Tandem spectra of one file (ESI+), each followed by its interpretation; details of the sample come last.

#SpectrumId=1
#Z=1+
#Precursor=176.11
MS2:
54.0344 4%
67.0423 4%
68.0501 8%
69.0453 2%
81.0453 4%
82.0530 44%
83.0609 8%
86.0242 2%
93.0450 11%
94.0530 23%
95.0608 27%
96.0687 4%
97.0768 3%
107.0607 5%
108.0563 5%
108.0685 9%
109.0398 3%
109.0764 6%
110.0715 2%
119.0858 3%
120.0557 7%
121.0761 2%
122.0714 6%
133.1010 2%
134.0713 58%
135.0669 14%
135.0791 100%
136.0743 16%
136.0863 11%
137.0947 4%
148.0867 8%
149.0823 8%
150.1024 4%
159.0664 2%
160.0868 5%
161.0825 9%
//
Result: No confident formula. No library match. It comes off at 9.6 min.

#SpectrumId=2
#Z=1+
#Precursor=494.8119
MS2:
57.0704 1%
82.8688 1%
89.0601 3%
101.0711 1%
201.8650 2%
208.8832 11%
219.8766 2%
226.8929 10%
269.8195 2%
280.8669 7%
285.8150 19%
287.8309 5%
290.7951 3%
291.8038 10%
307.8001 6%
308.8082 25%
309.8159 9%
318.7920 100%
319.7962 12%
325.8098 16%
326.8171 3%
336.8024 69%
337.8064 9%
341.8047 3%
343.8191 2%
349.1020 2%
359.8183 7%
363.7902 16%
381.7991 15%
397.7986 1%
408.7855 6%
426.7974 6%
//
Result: Reads as inorganic or metal-containing ion. Confidence 0.80. It comes off at 9.6 min.

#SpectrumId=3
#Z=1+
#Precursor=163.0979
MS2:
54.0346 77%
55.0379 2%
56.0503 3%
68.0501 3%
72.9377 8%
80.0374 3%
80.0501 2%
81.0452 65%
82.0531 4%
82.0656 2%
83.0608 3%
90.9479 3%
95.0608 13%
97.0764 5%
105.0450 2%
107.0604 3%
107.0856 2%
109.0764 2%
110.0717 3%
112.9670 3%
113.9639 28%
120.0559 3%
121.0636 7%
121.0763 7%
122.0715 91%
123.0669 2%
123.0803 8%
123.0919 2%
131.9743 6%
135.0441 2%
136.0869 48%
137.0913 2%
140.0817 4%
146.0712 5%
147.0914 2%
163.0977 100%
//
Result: Low-mass fragments fit 146.0712 C8H8N3+, 136.0869 C7H10N3+, 123.0803 C8H11O+, 122.0715 C6H8N3+, 121.0763 C7H9N2+, 95.0608 C5H7N2+, 81.0452 C4H5N2+. No confident formula. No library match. It comes off at 9.6 min.

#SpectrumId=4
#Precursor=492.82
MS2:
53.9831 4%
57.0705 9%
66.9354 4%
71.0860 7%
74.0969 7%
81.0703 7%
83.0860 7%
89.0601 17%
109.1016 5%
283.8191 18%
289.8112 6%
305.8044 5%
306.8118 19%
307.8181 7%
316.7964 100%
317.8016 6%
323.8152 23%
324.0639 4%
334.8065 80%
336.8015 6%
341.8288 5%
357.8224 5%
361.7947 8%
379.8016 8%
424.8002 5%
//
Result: Reads as inorganic or metal-containing ion. Confidence 0.80. It comes off at 9.6 min.

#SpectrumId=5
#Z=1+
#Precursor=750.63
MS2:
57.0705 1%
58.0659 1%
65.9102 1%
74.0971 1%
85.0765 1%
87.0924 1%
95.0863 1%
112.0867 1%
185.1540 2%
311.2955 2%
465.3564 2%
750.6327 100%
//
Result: Low-mass fragments fit 112.0867 C5H10N3+, 85.0765 C4H9N2+. No confident formula. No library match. It comes off at 9.6 min.

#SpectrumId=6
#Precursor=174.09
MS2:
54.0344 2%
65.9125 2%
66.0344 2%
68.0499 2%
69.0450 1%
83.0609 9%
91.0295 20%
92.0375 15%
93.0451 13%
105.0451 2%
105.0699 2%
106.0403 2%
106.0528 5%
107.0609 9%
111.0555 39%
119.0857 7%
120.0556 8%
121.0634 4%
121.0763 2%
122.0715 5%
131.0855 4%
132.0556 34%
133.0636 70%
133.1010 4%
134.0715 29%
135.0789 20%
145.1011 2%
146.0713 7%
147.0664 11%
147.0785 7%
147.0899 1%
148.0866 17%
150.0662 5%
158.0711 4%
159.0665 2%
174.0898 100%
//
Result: Low-mass fragments fit 158.0711 C9H8N3+, 147.0664 C7H7N4+, 146.0713 C8H8N3+, 134.0715 C7H8N3+, 132.0556 C7H6N3+, 120.0556 C6H6N3+, 119.0857 C9H11+, 107.0609 C6H7N2+. No confident formula. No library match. It comes off at 9.7 min.

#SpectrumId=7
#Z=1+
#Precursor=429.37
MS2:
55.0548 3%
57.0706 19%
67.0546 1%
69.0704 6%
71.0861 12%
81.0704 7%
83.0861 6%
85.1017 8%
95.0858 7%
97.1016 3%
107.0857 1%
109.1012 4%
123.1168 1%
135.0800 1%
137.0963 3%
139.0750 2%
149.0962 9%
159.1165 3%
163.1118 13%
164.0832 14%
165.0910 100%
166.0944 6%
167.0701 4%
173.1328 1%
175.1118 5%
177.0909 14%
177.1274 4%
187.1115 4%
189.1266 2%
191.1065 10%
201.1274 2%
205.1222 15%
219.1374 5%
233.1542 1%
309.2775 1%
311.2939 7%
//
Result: Low-mass fragments fit 163.1118 C11H15O+, 149.0962 C10H13O+, 95.0858 C7H11+, 85.1017 C6H13+, 83.0861 C6H11+, 81.0704 C6H9+, 71.0861 C5H11+, 69.0704 C5H9+. No confident formula. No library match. It comes off at 9.7 min.

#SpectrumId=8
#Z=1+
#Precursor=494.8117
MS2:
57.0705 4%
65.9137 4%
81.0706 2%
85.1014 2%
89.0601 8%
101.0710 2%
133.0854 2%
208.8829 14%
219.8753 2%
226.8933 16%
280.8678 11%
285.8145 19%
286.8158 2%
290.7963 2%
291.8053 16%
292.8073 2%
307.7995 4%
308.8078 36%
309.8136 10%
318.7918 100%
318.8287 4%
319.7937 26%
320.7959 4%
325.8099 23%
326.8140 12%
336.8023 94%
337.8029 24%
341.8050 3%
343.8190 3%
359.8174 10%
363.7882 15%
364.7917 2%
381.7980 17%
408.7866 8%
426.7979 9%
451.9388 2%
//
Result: Reads as inorganic or metal-containing ion. Confidence 0.80. It comes off at 9.6 min.

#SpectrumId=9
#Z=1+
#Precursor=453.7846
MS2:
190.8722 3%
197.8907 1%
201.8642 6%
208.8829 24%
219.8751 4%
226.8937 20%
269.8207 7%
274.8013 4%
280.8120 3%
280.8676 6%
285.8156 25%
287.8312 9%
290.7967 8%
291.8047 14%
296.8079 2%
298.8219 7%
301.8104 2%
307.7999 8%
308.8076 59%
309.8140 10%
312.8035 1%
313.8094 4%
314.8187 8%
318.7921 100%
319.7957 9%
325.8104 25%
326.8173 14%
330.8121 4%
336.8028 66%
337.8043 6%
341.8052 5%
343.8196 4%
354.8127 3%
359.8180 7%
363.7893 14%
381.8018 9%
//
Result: Reads as inorganic or metal-containing ion. Confidence 0.80. It comes off at 9.6 min.

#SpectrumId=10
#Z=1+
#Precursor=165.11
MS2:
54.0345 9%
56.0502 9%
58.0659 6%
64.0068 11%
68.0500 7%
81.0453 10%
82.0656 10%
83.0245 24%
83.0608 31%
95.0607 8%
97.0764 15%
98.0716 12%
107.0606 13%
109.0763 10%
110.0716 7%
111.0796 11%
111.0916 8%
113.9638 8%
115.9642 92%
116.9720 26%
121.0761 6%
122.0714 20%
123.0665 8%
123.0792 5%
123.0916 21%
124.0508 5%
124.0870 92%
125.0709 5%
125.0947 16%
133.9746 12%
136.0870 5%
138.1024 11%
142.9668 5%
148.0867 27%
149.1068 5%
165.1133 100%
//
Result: Low-mass fragments fit 111.0916 C6H11N2+, 98.0716 C4H8N3+, 97.0764 C5H9N2+, 83.0608 C4H7N2+, 82.0656 C5H8N+, 68.0500 C4H6N+. No confident formula. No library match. It comes off at 9.6 min.

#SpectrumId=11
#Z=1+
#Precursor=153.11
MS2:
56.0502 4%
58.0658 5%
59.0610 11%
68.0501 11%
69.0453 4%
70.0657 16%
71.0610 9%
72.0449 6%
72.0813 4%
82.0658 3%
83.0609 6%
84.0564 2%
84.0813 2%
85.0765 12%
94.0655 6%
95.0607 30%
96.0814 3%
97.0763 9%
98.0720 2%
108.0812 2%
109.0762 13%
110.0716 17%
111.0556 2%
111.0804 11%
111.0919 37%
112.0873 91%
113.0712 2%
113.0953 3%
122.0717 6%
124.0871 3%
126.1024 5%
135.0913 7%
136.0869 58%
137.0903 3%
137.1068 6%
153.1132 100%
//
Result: Low-mass fragments fit 85.0765 C4H9N2+, 71.0610 C3H7N2+, 70.0657 C4H8N+. Commonly read as 70.0657 (proline immonium), though other structures fit. No confident formula. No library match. It comes off at 9.6 min.

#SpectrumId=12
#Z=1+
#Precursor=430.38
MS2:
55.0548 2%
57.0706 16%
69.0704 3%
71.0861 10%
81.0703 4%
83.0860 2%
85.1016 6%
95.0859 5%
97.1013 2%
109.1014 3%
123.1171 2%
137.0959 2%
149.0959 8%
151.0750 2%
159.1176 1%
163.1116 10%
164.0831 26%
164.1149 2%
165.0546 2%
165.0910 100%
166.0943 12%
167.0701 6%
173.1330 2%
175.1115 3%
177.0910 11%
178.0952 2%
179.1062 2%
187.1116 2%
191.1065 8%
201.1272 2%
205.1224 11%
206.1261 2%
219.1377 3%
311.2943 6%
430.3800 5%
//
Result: Low-mass fragments fit 163.1116 C11H15O+, 149.0959 C10H13O+, 85.1016 C6H13+, 71.0861 C5H11+. No confident formula. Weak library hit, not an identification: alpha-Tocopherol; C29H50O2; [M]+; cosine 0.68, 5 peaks. It comes off at 9.6 min.

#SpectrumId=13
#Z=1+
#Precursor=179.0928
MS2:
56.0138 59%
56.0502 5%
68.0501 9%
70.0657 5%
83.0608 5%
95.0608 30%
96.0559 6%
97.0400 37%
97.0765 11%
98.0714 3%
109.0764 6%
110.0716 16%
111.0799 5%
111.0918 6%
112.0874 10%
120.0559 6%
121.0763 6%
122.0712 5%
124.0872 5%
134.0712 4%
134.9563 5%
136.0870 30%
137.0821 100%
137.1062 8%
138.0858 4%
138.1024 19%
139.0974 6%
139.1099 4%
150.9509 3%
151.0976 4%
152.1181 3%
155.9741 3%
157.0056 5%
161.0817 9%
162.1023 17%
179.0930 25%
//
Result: Low-mass fragments fit 137.0821 C6H9N4+, 136.0870 C7H10N3+, 121.0763 C7H9N2+, 112.0874 C5H10N3+, 110.0716 C5H8N3+, 97.0765 C5H9N2+, 97.0400 C4H5N2O+, 95.0608 C5H7N2+. Commonly read as 110.0716 (histidine immonium), though other structures fit. No confident formula. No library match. It comes off at 9.7 min.

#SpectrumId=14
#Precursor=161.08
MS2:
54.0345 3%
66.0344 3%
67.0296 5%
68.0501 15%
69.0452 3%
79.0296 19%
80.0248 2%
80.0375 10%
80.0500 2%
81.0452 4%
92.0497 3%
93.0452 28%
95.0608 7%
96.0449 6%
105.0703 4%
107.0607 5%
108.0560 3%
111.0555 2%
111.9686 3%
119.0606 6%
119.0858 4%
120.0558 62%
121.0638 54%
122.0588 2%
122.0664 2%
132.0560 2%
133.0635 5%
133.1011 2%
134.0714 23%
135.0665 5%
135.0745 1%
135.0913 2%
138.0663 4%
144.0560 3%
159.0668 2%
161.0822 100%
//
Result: Low-mass fragments fit 107.0607 C6H7N2+, 96.0449 C5H6NO+, 95.0608 C5H7N2+, 93.0452 C5H5N2+, 92.0497 C6H6N+, 81.0452 C4H5N2+, 79.0296 C4H3N2+, 67.0296 C3H3N2+. No confident formula. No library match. It comes off at 9.6 min.

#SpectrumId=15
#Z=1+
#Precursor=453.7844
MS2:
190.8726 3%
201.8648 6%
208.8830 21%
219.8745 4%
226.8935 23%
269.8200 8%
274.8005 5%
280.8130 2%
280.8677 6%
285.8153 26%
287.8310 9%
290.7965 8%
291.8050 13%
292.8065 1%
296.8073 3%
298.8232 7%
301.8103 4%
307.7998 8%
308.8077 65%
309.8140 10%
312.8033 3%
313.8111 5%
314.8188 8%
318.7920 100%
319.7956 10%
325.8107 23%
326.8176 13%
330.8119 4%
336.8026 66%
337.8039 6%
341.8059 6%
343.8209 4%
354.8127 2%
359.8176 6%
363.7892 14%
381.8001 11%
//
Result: Reads as inorganic or metal-containing ion. Confidence 0.80. It comes off at 9.6 min.

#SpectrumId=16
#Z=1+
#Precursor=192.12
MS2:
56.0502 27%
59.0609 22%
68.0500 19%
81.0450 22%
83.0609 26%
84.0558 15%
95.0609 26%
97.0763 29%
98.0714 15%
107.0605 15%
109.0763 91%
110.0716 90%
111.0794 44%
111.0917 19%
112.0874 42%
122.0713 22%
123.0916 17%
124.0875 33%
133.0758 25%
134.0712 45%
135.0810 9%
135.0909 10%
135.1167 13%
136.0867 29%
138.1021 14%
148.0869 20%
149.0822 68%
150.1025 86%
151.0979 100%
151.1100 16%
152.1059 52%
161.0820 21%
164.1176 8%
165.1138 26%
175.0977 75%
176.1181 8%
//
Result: Low-mass fragments fit 123.0916 C7H11N2+. No confident formula. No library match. It comes off at 9.6 min.

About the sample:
Source: Euphorbiaceae
Instrument: Q-Exactive Plus
Preparation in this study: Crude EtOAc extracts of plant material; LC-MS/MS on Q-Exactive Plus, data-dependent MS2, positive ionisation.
Sample metadata: material: plant crude extract; method: Q-Exactive Plus, ddMS2, positive mode; setting: New Caledonia; extract: ethyl acetate
Study: New Caledonian Euphorbiaceae part2
